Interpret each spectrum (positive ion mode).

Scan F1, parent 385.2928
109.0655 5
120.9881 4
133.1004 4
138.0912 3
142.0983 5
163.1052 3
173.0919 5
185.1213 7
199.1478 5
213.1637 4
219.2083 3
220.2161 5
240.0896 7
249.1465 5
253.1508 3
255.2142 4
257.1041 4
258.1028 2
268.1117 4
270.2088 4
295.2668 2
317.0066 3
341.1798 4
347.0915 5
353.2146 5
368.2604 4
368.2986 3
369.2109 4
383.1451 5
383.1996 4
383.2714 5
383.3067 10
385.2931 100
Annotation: Fragments with one fitting formula: 173.0919 C7H13N2O3+, 133.1004 C10H13+, 109.0655 C7H9O+. Elutes at 584 s.

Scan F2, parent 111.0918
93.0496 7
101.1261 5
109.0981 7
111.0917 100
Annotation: Ion formula probably C6H11N2+. Elutes at 579 s.

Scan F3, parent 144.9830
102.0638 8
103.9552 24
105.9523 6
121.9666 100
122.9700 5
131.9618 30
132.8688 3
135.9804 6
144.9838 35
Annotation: Reads as iron adduct ion (FeC3H7NO2+). Elutes at 577 s.

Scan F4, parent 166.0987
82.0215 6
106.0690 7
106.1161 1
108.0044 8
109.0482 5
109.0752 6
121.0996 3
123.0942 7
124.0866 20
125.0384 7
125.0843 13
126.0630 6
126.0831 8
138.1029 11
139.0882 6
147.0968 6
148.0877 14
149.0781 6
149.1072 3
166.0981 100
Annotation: Ion formula probably C8H12N3O+. This scan alone may not settle the call. Elutes at 585 s.

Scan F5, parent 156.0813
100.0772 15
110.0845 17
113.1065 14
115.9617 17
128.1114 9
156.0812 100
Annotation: Ion formula probably C11H10N+. This scan alone may not settle the call. Elutes at 585 s.

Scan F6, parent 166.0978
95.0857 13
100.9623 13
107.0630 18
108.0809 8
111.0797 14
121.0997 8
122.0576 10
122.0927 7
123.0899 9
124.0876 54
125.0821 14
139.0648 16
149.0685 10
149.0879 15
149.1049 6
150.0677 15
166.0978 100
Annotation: Ion formula probably C8H12N3O+. Elutes at 582 s.

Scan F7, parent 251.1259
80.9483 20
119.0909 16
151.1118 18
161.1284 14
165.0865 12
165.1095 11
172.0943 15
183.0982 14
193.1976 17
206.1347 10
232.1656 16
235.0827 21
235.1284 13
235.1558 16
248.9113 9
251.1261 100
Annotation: Ion formula probably C12H20NaO4+. This scan alone may not settle the call. Elutes at 584 s.

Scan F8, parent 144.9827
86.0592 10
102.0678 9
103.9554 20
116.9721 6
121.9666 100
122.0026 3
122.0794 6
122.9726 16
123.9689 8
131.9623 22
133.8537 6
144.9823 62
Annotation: Likely inorganic or metal-containing ion. Elutes at 576 s.

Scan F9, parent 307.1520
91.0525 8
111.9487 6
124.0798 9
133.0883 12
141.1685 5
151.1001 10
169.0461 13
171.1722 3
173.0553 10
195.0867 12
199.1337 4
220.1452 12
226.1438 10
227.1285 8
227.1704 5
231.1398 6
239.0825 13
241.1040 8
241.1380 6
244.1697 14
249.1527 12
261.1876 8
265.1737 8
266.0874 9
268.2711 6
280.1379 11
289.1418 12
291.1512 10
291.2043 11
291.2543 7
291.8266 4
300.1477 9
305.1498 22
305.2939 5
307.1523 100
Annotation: Losses from the precursor: H2O to 289.1418. Elutes at 578 s.

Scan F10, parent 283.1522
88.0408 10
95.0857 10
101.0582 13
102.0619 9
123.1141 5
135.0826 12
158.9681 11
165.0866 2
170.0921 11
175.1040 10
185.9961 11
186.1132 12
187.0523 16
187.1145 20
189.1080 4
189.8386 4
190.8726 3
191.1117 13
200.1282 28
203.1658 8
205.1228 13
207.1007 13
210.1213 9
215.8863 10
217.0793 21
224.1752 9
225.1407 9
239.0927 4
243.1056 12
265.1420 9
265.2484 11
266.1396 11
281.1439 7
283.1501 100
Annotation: Losses from the precursor: H2O to 265.1420. Fragments with one fitting formula: 95.0857 C7H11+. Elutes at 582 s.

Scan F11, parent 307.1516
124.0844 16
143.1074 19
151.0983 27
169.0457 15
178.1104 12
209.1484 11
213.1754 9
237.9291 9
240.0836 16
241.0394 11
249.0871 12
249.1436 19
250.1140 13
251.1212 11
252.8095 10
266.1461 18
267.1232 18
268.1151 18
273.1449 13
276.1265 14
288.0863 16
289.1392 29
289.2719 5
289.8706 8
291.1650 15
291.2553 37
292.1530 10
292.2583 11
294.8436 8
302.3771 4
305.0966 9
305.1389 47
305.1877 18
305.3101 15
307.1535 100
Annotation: Losses from the precursor: H2O to 289.1392. Fragments with one fitting formula: 143.1074 C8H15O2+. Elutes at 582 s.

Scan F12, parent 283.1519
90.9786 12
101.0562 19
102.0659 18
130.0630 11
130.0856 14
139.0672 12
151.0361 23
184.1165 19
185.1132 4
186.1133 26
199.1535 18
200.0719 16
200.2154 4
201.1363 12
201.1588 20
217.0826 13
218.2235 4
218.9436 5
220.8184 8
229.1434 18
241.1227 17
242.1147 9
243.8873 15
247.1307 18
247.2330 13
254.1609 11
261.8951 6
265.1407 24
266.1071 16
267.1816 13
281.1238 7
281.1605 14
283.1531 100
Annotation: Losses from the precursor: H2O to 265.1407, 2 H2O to 247.1307. Fragments with one fitting formula: 102.0659 C3H8N3O+. Elutes at 584 s.

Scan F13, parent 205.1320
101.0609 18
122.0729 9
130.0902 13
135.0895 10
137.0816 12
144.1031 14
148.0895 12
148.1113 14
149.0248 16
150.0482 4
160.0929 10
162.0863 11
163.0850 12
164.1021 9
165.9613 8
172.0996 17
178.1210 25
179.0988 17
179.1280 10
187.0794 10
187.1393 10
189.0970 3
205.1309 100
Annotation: Losses from the precursor: HCN to 178.1210, C3H6 to 163.0850. Elutes at 579 s.

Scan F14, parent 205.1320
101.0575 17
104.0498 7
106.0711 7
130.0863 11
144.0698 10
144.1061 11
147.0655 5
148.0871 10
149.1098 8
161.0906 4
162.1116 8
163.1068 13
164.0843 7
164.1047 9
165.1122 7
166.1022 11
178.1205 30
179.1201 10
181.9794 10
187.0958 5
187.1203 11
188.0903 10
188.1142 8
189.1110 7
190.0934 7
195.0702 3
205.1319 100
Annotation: Losses from the precursor: H2O to 187.1203, HCN to 178.1205. Fragments with one fitting formula: 104.0498 C7H6N+. Elutes at 580 s.

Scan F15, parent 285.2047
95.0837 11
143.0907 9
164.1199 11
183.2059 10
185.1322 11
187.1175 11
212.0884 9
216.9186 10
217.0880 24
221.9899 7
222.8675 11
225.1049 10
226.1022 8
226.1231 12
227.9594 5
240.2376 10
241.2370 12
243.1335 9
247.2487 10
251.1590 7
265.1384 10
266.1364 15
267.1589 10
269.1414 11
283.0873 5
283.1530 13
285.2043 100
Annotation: Ion formula probably C16H29O4+. The call may need more than this one scan. Elutes at 581 s.

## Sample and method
Listed for the study as a whole: Homo sapiens, environmental samples
MS platform: maXis
Preparation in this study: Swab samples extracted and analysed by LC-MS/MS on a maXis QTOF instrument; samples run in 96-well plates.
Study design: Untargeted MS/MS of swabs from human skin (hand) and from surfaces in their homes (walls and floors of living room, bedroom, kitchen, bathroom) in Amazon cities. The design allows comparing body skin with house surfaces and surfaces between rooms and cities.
This injection: material: house floor surface
Project: Amazon skin and environmental samples
